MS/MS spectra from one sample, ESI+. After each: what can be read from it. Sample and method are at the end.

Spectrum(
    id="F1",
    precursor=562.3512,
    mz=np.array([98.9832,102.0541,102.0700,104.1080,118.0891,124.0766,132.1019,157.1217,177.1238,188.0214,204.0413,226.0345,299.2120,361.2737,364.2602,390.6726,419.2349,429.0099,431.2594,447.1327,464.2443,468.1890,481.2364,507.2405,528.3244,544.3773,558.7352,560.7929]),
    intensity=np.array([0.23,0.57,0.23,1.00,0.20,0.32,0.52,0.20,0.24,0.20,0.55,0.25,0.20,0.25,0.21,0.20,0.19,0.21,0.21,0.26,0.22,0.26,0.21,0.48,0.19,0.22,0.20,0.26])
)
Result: Ion formula probably C28H53NO8P+. Another ion of the same compound would help confirm this. (p = 0.54). RT = 6.1 min.
Annotated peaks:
  464.2443 C21H39NO8P+ loss of C7H14
  361.2737 C23H37O3+
  204.0413 C7H11NO4P+
  157.1217 C9H17O2+
  132.1019 C6H14NO2+
  124.0766 C7H10NO+
  104.1080 C5H14NO+
  102.0541 C4H8NO2+
  98.9832 H4O4P+

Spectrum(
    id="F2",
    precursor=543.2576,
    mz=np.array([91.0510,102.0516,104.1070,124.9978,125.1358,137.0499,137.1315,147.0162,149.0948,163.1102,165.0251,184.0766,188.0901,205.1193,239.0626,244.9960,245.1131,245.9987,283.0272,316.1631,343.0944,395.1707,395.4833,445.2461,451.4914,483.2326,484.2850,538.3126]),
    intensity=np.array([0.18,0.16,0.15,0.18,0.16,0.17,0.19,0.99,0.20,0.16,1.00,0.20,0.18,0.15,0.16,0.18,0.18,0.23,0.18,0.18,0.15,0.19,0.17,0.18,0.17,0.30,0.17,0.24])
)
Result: Ion formula probably C28H40NaO9+. This spectrum alone may not be enough to confirm it. Much of the strong signal is not assigned to this ion. RT = 6.4 min

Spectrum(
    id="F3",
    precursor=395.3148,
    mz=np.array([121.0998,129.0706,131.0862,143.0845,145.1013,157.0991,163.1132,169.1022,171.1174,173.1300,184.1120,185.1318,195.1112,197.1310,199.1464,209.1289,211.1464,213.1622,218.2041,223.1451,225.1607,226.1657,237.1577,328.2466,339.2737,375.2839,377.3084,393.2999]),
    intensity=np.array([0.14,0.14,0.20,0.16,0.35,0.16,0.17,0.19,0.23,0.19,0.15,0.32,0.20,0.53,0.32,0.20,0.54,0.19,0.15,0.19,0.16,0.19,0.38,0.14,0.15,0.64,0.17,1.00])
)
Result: Ion formula probably C24H43O4+. RT = 7.2 min

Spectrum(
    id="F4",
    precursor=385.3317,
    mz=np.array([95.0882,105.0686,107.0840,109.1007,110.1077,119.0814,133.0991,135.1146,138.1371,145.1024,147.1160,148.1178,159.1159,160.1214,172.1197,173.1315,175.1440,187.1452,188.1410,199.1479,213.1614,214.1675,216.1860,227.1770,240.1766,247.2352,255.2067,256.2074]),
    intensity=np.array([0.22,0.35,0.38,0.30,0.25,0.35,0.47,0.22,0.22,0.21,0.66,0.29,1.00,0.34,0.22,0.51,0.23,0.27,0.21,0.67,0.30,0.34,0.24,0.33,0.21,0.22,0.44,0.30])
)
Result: Ion formula probably C23H45O4+. This spectrum alone may not be enough to confirm it. Much of the strong signal is not assigned to this ion. RT = 8.5 min

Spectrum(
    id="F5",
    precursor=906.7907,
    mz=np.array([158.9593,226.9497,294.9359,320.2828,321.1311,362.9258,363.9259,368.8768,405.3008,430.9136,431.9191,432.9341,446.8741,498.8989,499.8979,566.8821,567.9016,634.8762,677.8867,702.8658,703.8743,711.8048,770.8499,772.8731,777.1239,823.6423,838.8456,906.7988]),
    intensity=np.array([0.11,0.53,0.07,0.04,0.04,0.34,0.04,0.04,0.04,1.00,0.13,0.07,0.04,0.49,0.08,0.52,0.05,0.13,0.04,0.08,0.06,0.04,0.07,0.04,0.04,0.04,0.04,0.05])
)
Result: Probably not a sample metabolite as such: salt cluster ion, C10H15O27S2Na12+. (p = 0.72). RT = 13.1 min

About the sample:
Organism or sample type: Acropora yongei
Mass spectrometer: maXis
Study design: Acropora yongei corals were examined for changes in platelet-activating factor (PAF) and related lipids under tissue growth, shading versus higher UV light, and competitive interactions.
Sample metadata: material: coral tissue extract; method: C18 UPLC, positive ESI, maXis Q-TOF; extract: 70% methanol
Data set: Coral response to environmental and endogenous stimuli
